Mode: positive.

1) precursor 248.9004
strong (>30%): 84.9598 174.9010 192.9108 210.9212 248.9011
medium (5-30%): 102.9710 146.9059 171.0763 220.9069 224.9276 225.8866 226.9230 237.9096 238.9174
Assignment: Reads as inorganic or metal-containing ion. Retention 9.8 min.

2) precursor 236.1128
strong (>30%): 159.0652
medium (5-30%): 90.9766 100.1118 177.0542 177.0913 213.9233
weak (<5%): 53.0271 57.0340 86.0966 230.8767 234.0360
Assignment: Fragments: 159.0652 C7H11O4+, 57.0340 C3H5O+. Likely triacetin, CC(=O)OCC(COC(C)=O)OC(C)=O (C9H14O6, [M+NH4]+). Retention 9.8 min.
Possible structures for C9H14O6 [M+NH4]+ (probability): 0.86 triacetin, CC(=O)OCC(COC(C)=O)OC(C)=O; 0.14 something else

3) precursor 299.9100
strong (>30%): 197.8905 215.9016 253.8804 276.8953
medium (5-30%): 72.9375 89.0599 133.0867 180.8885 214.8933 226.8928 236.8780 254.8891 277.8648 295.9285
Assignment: Reads as inorganic or metal-containing ion. Retention 9.9 min.

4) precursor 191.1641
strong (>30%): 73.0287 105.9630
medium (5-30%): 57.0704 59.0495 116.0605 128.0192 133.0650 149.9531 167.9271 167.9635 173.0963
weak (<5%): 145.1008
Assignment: Best ion formula, uncertain: C10H23O3+. This spectrum alone may not be enough to confirm it. Some main peaks are unassigned, so the spectrum may be mixed. Retention 10.2 min.

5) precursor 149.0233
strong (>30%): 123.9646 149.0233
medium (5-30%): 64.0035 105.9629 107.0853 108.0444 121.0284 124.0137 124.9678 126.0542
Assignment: Best ion formula, uncertain: C8H5O3+. Retention 10.3 min.

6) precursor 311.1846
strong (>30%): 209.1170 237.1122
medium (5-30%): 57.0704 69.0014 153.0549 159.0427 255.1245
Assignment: Likely formula C17H26O5 ([M+H]+, ion C17H27O5+). Retention 10.4 min.

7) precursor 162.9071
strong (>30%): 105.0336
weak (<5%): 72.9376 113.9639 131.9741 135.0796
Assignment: Reads as inorganic or metal-containing ion. This scan alone may not settle the call. Retention 10.5 min.

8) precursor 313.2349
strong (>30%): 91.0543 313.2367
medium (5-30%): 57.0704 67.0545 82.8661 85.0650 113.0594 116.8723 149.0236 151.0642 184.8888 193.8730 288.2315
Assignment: Best ion formula, uncertain: C18H33O4+. This spectrum alone may not be enough to confirm it. Retention 10.6 min.

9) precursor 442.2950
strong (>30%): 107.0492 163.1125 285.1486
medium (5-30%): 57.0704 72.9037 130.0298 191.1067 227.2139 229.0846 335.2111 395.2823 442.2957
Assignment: Likely formula C27H36O4 ([M+NH4]+, ion C27H40NO4+). This scan alone may not settle the call. Retention 10.7 min.

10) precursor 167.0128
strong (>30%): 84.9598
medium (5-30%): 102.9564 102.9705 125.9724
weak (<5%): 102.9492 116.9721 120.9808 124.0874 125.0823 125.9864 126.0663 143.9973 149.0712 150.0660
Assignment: Reads as inorganic or metal-containing ion. Retention 10.8 min.

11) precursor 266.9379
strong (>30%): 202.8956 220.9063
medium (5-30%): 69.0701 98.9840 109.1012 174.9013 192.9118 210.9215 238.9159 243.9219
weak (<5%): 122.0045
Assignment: Reads as inorganic or metal-containing ion. Retention 10.8 min.

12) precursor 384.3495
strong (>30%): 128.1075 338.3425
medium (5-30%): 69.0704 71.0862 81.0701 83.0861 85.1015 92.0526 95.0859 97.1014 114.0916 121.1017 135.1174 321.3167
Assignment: Best ion formula, uncertain: C23H46NO3+. Retention 10.8 min.

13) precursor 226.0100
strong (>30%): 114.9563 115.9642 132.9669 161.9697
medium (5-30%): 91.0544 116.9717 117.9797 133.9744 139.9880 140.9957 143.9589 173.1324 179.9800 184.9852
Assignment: Reads as inorganic or metal-containing ion. Retention 10.8 min.

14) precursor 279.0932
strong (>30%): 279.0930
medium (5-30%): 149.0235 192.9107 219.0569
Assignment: Best ion formula, uncertain: C18H16OP+. This scan alone may not settle the call. Retention 10.9 min.

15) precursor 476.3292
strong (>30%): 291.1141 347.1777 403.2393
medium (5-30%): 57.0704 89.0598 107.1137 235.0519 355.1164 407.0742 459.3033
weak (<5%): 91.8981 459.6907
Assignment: [M+NH4]+ of C28H43O3P; best candidate, uncertain: bis(2,4-ditert-butylphenyl) hydrogen phosphite, CC(C)(C)c1ccc(OP(O)Oc2ccc(C(C)(C)C)cc2C(C)(C)C)c(C(C)(C)C)c1. Likely class: Benzene and substituted derivatives. Retention 11.0 min.
Possible structures for C28H43O3P [M+NH4]+ (probability): 0.56 bis(2,4-ditert-butylphenyl) hydrogen phosphite, CC(C)(C)c1ccc(OP(O)Oc2ccc(C(C)(C)C)cc2C(C)(C)C)c(C(C)(C)C)c1; 0.44 something else

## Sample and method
Instrument: Q Exactive
Sample: run type: blank
Data set: ONR Primary - Rat - fecal
Accession: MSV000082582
